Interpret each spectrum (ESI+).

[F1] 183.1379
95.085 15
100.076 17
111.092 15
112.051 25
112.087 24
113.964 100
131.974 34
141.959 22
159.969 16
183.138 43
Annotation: Likely formula C11H18O2 ([M+H]+, ion C11H19O2+). Some main peaks are unassigned, so the spectrum may be mixed. It comes off at 662 s.

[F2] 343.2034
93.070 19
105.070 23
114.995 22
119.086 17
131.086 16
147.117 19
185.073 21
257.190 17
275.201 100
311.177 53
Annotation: Neutral losses: CH4O to 311.177. Low-mass fragments fit 147.117 C11H15+, 131.086 C10H11+, 119.086 C9H11+, 105.070 C8H9+, 93.070 C7H9+. Formula candidates: C18H32O4P+ (100% of fragment height). It comes off at 665 s.

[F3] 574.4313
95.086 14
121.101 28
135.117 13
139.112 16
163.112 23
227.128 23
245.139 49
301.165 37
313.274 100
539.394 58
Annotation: Ion formula probably C31H60NO8+. It comes off at 679 s.
Annotated peaks: 95.086 C7H11+; 135.117 C10H15+; 139.112 C9H15O+; 163.112 C11H15O+; 227.128 C12H19O4+; 245.139 C12H21O5+; 301.165 C15H25O6+; 313.274 C19H37O3+; 539.394 C31H55O7+

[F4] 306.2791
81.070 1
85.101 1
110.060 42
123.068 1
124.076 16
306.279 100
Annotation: [M+H]+ of C20H35NO; a weak lead is 4-(tetradecylamino)phenol, CCCCCCCCCCCCCCNc1ccc(O)cc1 or something close to it. Likely class: Organonitrogen compounds. (p = 0.62). It comes off at 683 s.
Ranked candidates for C20H35NO [M+H]+: 4-(tetradecylamino)phenol, CCCCCCCCCCCCCCNc1ccc(O)cc1 62%; CCCCCCCCCCCCCNc1ccc(OC)cc1 9%; 4-(12-methyltridecylamino)phenol, CC(C)CCCCCCCCCCCNc1ccc(O)cc1 8%; none of these 21%
Annotated peaks: 110.060 C6H8NO+; 124.076 C7H10NO+; 306.279 C20H36NO+ precursor

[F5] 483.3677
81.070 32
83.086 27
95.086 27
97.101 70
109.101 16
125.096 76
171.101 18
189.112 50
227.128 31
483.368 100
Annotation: Ion formula probably C28H51O6+. This ion alone may not settle the call. (p = 0.63). It comes off at 683 s.
Annotated peaks: 81.070 C6H9+; 83.086 C6H11+; 95.086 C7H11+; 97.101 C7H13+; 109.101 C8H13+; 125.096 C8H13O+; 171.101 C9H15O3+; 189.112 C9H17O4+; 227.128 C12H19O4+; 483.368 C28H51O6+ precursor

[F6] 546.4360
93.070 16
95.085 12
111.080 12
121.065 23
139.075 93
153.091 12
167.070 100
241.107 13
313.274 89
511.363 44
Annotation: Ion formula probably C30H60NO7+. (p = 0.59). It comes off at 684 s.
Ranked candidates for C30H56O7 [M+NH4]+: Cryptocaryol A, CCCCCCCCCCCCCCCC(O)CC(O)CC(O)CC(O)CC(O)CC1CC=CC(=O)O1 38%; none of these 62%
Annotated peaks: 93.070 C7H9+; 95.085 C7H11+; 111.080 C7H11O+; 121.065 C8H9O+; 139.075 C8H11O2+; 153.091 C9H13O2+; 167.070 C9H11O3+; 241.107 C12H17O5+; 313.274 C19H37O3+

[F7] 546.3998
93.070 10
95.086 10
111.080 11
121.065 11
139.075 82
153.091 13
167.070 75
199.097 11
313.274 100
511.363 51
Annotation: Ion formula probably C29H56NO8+. It comes off at 685 s.
Annotated peaks: 93.070 C7H9+; 95.086 C7H11+; 111.080 C7H11O+; 121.065 C8H9O+; 139.075 C8H11O2+; 153.091 C9H13O2+; 167.070 C9H11O3+; 199.097 C10H15O4+; 313.274 C19H37O3+; 511.363 C29H51O7+

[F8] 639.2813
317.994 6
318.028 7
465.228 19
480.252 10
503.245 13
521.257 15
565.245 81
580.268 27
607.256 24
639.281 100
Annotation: Ion formula probably C36H39N4O7+. (p = 0.61). It comes off at 685 s.
Annotated peaks: 503.245 C32H31N4O2+; 565.245 C33H33N4O5+; 607.256 C35H35N4O6+; 639.281 C36H39N4O7+ precursor

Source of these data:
MS platform: Q Exactive
Preparation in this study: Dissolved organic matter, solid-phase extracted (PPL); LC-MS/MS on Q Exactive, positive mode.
Sample: method: Q Exactive, positive mode, MS2; material: dissolved organic matter
Dataset: DOM Interlab-LCMS Lab1
Repository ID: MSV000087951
